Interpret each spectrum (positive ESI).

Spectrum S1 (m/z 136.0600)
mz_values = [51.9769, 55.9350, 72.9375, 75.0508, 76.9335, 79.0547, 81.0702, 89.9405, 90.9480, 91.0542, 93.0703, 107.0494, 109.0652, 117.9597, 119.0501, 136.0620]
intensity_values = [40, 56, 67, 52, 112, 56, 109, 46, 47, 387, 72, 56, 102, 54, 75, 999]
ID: Formula: undetermined. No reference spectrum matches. Observed at 1.0 min.

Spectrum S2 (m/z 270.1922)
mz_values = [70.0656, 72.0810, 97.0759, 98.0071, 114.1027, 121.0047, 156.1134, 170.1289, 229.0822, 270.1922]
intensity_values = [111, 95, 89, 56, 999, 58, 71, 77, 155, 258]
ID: Tentative composition C12H24N5O2+. Class: Carboxylic acids and derivatives. A better scan would help confirm this. Estimated probability 0.78. Observed at 0.7 min.
Peak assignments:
- 70.0656: C4H8N+
- 72.0810: C4H10N+
- 97.0759: C5H9N2+
- 114.1027: C5H12N3+
- 156.1134: C7H14N3O+
- 170.1289: C8H16N3O+
- 270.1922: precursor

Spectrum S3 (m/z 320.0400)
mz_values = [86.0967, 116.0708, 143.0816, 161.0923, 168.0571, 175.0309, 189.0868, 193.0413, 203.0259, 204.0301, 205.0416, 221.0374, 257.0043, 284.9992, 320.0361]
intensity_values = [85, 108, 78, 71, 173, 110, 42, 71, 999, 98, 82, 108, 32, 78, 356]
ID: Fragments with one fitting formula: 143.0816 C6H11N2O2+, 116.0708 C5H10NO2+, 86.0967 C5H12N+. Formula: undetermined. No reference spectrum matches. Observed at 0.7 min.

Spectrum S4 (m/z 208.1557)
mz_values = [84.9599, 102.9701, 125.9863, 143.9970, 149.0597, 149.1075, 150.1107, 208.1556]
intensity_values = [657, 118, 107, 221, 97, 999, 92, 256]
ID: Tentative composition C10H18N5+. Observed at 1.0 min.

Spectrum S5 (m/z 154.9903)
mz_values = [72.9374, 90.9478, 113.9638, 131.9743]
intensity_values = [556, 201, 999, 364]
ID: Likely inorganic or metal-containing ion. Estimated probability 0.80. Observed at 0.8 min.

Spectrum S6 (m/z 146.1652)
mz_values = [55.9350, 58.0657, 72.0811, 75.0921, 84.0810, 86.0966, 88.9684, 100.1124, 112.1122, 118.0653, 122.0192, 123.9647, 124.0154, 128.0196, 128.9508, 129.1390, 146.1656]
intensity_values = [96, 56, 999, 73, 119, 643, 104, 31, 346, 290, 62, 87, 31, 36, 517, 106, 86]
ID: Likely spermidine, NCCCCNCCCN (C7H19N3, [M+H]+). Class: Organonitrogen compounds. Estimated probability 0.88. Observed at 0.8 min.
Peak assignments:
- 58.0657: C3H8N+ (C4H12N2 lost)
- 72.0811: C4H10N+ from *CCCCN
- 75.0921: C3H11N2+ (C4H9N lost)
- 86.0966: C5H12N+ (C2H8N2 lost)
- 129.1390: C7H17N2+ (NH3 lost)
- 146.1656: precursor
Ranked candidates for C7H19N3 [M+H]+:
- 0.88 spermidine, NCCCCNCCCN
- 0.12 other

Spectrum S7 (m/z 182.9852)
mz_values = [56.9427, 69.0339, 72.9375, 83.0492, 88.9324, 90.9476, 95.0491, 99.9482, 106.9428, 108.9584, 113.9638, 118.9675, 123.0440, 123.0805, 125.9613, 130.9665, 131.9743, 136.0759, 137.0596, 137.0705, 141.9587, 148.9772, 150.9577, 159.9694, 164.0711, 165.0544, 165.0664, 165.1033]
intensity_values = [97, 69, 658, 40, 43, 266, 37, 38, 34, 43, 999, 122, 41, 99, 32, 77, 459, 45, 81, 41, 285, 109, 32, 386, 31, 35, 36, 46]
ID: Likely inorganic or metal-containing ion. Estimated probability 0.80. Observed at 0.7 min.

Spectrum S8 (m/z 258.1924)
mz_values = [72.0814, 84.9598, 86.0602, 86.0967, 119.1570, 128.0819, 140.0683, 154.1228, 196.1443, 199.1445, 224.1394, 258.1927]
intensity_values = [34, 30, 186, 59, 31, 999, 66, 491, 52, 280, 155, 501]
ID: Ion C11H24N5O2+, likely [M+H]+ of C11H23N5O2; structure open. Class: Carboxylic acids and derivatives. Estimated probability 0.86. Observed at 0.7 min.
Peak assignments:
- 86.0602: C4H8NO+
- 86.0967: C5H12N+
- 128.0819: C5H10N3O+
- 154.1228: C9H16NO+
- 196.1443: C10H18N3O+ (CH6N2O lost)
- 199.1445: C10H19N2O2+ (CH5N3 lost)
- 258.1927: precursor
Ranked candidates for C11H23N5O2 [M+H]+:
- 0.12 CC(C)CC(NC(=O)CCCN=C(N)N)C(N)=O (in silico)
- 0.05 CCC(C)C(NC(=O)CCCN=C(N)N)C(N)=O (in silico)
- 0.83 other

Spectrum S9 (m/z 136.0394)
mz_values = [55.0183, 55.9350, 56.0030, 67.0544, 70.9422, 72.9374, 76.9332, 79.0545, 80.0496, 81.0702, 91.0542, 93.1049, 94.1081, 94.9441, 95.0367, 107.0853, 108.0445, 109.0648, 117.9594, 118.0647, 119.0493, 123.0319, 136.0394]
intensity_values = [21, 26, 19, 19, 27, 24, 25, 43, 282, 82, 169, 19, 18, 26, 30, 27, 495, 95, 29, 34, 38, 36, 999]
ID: Likely 5-Aminosalicylic acid, Nc1ccc(O)c(C(=O)O)c1 (C7H7NO3, [M+H-H2O]+). Class: Benzene and substituted derivatives. Estimated probability 0.89. Observed at 0.7 min.
Peak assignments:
- 55.0183: C3H3O+ (C4H3NO lost)
- 80.0496: C5H6N+ (C2O2 lost)
- 108.0445: C6H6NO+ (CO lost)
- 136.0394: precursor
Ranked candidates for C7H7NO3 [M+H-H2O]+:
- 0.89 5-Aminosalicylic acid, Nc1ccc(O)c(C(=O)O)c1
- 0.11 other

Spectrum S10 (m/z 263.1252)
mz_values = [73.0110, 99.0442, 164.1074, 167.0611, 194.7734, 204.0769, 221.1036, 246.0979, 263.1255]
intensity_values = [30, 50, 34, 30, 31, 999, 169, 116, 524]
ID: Precursor loses NH3 to 246.0979. Fragments with one fitting formula: 99.0442 C5H7O2+. Formula: undetermined. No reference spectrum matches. Observed at 0.6 min.

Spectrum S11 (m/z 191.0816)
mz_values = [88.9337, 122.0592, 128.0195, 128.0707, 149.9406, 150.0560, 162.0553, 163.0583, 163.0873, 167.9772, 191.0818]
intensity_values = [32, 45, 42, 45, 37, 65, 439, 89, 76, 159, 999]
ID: Ion C10H11N2O2+, likely [M+H]+ of C10H10N2O2; structure open. Estimated probability 0.79. Observed at 0.7 min.
Peak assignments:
- 150.0560: C8H8NO2+ (C2H3N lost)
- 162.0553: C9H8NO2+ (CH3N lost)
- 163.0873: C9H11N2O+ (CO lost)
- 191.0818: precursor
Ranked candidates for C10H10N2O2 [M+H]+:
- 0.11 5-hydroxy-2,4-dimethylphthalazin-1-one, Cc1nn(C)c(=O)c2cccc(O)c12
- 0.07 5-[(2-hydroxyphenyl)methylidene]imidazolidin-4-one, O=C1NCNC1=Cc1ccccc1O
- 0.82 other

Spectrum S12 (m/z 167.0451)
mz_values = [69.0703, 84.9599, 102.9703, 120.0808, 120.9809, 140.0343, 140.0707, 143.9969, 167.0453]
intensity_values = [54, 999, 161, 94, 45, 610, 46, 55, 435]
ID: Ion formula C7H7N2O3+; adduct and structure open. A better scan would help confirm this. Some main peaks are unassigned, so the spectrum may be mixed. Observed at 0.7 min.

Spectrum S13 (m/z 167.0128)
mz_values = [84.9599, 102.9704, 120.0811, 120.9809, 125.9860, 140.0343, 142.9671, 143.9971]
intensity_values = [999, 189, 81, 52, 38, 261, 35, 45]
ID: Probably not a sample metabolite as such: calcium adduct ion, CaC5H7N2O2+. Estimated probability 0.86. Observed at 0.7 min.

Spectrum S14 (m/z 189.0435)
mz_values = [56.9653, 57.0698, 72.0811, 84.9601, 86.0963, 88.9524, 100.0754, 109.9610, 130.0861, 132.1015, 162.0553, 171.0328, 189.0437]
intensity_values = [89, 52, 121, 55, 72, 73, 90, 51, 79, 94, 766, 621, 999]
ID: Precursor loses H2O to 171.0328. Fragments with one fitting formula: 72.0811 C4H10N+, 57.0698 C4H9+. Formula: undetermined. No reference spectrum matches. Observed at 0.7 min.

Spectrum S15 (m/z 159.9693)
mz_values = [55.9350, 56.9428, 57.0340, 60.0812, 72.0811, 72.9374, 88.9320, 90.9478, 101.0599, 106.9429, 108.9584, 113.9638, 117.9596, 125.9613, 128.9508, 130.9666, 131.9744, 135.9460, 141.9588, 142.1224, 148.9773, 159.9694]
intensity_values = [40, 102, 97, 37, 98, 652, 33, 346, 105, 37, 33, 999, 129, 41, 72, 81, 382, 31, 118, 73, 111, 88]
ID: Likely inorganic or metal-containing ion. Estimated probability 0.80. Observed at 0.7 min.

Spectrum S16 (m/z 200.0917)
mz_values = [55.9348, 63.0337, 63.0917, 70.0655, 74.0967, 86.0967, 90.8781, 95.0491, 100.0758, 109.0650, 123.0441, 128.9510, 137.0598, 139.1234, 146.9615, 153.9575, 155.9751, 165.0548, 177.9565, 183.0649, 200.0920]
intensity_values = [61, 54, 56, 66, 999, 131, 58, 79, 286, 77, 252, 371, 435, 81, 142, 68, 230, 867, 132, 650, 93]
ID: Ion formula C9H14NO4+; adduct and structure open. Estimated probability 1.00. Observed at 0.7 min.
Peak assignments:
- 95.0491: C6H7O+
- 109.0650: C7H9O+ (C2H5NO3 lost)
- 123.0441: C7H7O2+ (C2H7NO2 lost)
- 137.0598: C8H9O2+ (CH5NO2 lost)
- 165.0548: C9H9O3+ (H2O + NH3 lost)
- 183.0649: C9H11O4+ (NH3 lost)
- 200.0920: precursor

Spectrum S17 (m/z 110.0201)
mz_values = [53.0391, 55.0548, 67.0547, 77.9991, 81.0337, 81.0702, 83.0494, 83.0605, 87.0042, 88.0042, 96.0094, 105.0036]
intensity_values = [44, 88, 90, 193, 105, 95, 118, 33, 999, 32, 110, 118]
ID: Probably not a sample metabolite as such: magnesium adduct ion, MgC2H4N3O+. A better scan would help confirm this. Estimated probability 0.89. Observed at 0.7 min.

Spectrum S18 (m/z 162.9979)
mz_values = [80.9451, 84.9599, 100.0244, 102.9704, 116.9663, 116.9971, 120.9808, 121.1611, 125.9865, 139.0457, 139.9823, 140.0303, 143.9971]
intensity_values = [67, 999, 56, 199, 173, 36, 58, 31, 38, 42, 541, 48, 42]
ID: Likely inorganic or metal-containing ion. Estimated probability 0.80. Observed at 0.8 min.

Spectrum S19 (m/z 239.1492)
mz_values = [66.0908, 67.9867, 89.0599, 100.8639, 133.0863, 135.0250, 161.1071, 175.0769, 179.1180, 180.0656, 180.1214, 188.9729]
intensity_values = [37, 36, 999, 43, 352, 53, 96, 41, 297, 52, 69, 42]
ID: [M+H]+ of C10H22O6; best candidate, uncertain: pentaethylene glycol, OCCOCCOCCOCCOCCO. Estimated probability 0.61. Observed at 0.9 min.
Peak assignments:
- 89.0599: C4H9O2+
- 133.0863: C6H13O3+
Ranked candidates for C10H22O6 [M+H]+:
- 0.61 pentaethylene glycol, OCCOCCOCCOCCOCCO
- 0.39 other

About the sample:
Organism: Rattus norvegicus
Acquired on: Q Exactive
Preparation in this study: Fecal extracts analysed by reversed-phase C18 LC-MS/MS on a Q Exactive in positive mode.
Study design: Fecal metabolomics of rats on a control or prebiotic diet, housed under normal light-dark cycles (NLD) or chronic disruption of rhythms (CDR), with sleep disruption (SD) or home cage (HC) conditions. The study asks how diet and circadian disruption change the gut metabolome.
Setting: normal light-dark cycle
Material: feces
Treatment: prebiotic diet
Dataset: ONR Primary - Rat - fecal
Repository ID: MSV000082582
